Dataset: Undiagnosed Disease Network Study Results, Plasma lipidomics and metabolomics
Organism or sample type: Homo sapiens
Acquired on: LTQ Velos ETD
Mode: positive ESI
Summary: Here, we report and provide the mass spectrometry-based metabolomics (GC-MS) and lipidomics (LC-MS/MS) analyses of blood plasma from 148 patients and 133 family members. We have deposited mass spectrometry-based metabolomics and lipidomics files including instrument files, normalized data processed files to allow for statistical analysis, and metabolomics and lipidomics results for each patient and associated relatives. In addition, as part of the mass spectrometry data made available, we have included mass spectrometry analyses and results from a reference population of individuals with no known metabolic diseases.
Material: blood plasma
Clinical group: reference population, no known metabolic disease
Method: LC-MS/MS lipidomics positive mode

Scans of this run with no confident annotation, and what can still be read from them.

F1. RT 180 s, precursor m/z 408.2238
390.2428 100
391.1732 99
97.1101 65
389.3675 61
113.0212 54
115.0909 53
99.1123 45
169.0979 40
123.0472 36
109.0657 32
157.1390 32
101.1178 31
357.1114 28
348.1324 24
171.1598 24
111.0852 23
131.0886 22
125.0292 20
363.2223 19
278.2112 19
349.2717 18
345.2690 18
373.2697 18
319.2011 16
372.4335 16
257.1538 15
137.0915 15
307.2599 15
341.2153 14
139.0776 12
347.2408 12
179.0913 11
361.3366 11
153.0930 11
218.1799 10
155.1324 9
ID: By mass alone: 169.0979 C8H13N2O2+, 109.0657 C7H9O+.

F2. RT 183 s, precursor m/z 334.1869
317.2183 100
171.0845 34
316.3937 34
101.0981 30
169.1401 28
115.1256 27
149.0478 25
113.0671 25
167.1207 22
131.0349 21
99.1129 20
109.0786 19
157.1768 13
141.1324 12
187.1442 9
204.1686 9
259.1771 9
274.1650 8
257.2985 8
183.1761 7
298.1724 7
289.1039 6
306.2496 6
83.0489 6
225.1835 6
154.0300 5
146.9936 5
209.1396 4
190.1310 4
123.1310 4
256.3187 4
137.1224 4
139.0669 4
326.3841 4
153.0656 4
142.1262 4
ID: Ion formula C15H28NO7+; adduct and structure open. A better scan would help confirm this. Some main peaks are unassigned, so the spectrum may be mixed.

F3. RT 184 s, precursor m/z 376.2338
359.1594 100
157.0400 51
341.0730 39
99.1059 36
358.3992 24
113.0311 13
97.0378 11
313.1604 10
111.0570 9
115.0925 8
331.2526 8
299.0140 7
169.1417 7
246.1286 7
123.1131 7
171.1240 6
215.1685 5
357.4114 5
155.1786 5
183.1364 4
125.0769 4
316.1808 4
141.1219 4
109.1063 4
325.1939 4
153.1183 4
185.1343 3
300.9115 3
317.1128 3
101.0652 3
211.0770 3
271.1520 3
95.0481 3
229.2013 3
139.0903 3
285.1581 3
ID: Tentative composition C18H34NO7+. A better scan would help confirm this. Some main peaks are unassigned, so the spectrum may be mixed.

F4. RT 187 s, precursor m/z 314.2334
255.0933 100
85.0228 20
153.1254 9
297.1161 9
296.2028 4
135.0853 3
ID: Tentative composition C17H32NO4+. A better scan would help confirm this. Some main peaks are unassigned, so the spectrum may be mixed.

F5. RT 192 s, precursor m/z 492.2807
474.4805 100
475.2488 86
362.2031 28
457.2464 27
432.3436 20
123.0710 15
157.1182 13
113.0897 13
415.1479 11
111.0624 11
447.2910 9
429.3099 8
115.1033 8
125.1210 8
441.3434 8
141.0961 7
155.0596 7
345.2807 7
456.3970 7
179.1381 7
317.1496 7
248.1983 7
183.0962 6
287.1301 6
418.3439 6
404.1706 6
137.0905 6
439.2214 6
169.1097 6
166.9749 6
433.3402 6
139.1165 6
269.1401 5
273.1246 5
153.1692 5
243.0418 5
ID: Ion formula C23H42NO10+; adduct and structure open. A better scan would help confirm this.

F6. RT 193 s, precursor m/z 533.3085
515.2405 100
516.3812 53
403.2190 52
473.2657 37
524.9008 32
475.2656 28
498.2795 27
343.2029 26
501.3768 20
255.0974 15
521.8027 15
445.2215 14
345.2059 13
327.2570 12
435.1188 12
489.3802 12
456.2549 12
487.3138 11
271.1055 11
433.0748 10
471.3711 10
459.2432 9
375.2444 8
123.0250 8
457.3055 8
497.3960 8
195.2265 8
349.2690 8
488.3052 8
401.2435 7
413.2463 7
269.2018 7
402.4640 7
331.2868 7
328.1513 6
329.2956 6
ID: Tentative composition C28H46NaO8+. A better scan would help confirm this. Some main peaks are unassigned, so the spectrum may be mixed.

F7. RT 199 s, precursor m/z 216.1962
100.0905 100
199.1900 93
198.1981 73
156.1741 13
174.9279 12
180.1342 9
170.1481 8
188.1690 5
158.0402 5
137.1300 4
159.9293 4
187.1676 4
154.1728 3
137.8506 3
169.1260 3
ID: Tentative composition C12H26NO2+. A better scan would help confirm this. Some main peaks are unassigned, so the spectrum may be mixed.

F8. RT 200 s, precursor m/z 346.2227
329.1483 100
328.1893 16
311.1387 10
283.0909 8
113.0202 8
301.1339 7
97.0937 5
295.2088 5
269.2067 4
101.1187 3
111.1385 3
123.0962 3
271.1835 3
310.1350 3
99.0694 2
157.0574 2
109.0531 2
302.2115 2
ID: Ion formula C17H32NO6+; adduct and structure open. A better scan would help confirm this. Some main peaks are unassigned, so the spectrum may be mixed.

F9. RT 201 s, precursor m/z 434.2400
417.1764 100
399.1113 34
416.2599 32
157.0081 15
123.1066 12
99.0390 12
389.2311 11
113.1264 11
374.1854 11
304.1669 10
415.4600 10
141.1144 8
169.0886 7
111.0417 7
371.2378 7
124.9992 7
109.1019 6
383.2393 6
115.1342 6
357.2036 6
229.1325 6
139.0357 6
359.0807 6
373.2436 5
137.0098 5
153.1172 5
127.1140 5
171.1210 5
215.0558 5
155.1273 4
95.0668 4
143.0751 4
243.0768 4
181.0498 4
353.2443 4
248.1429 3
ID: Tentative composition C20H36NO9+. A better scan would help confirm this. Some main peaks are unassigned, so the spectrum may be mixed.

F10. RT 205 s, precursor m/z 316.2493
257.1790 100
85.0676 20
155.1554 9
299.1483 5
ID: Tentative composition C17H34NO4+. Some main peaks are unassigned, so the spectrum may be mixed.

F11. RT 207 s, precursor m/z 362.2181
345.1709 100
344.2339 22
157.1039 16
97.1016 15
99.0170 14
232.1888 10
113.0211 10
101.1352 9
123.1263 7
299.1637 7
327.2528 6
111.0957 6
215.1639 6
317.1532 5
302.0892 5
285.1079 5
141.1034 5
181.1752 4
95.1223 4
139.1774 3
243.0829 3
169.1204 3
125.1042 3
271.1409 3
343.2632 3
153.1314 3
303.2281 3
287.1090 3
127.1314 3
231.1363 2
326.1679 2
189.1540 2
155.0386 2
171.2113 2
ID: Ion formula C17H32NO7+; adduct and structure open. A better scan would help confirm this. Some main peaks are unassigned, so the spectrum may be mixed.

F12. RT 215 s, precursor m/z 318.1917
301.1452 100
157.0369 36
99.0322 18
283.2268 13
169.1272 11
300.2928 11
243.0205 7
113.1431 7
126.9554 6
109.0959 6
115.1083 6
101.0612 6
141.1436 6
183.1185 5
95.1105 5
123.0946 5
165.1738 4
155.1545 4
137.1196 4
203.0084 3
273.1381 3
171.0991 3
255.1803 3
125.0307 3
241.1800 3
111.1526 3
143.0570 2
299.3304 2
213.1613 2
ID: Ion formula C15H28NO6+; adduct and structure open. A better scan would help confirm this. Some main peaks are unassigned, so the spectrum may be mixed.

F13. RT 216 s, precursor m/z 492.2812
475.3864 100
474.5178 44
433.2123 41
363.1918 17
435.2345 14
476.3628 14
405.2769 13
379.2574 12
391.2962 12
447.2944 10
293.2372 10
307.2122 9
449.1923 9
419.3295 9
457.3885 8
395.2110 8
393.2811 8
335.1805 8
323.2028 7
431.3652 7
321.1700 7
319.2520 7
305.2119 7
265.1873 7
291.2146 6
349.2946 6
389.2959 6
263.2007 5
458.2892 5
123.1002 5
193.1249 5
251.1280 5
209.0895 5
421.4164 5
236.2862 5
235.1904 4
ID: Ion formula C23H42NO10+; adduct and structure open. A better scan would help confirm this. Some main peaks are unassigned, so the spectrum may be mixed.

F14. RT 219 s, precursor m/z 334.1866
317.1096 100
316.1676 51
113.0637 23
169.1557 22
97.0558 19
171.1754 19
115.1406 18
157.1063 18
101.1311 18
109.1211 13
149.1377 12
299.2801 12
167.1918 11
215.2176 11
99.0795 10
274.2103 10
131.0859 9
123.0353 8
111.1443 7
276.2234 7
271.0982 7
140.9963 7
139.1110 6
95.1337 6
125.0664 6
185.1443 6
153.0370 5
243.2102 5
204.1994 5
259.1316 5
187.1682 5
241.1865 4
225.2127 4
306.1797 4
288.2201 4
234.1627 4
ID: Ion formula C15H28NO7+; adduct and structure open. A better scan would help confirm this. Some main peaks are unassigned, so the spectrum may be mixed.

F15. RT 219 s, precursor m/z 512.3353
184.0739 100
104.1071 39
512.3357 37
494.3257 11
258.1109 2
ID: A weak lead: LPC 16:0;O, C24H50NO8P, [M+H]+. Confidence 0.99.
Fragment ions: m/z 104.1071 C5H14NO+ | m/z 184.0739 C5H15NO4P+ | m/z 494.3257 C24H49NO7P+ (H2O lost) | m/z 512.3357 C24H51NO8P+ precursor

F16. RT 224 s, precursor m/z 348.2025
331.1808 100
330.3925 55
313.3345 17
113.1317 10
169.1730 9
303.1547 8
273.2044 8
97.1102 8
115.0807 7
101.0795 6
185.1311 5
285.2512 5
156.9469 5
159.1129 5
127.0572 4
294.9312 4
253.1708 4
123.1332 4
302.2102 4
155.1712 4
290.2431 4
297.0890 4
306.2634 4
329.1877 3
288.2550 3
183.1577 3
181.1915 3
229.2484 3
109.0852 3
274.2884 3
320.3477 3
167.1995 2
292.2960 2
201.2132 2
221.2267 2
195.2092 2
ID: Tentative composition C16H30NO7+. A better scan would help confirm this.
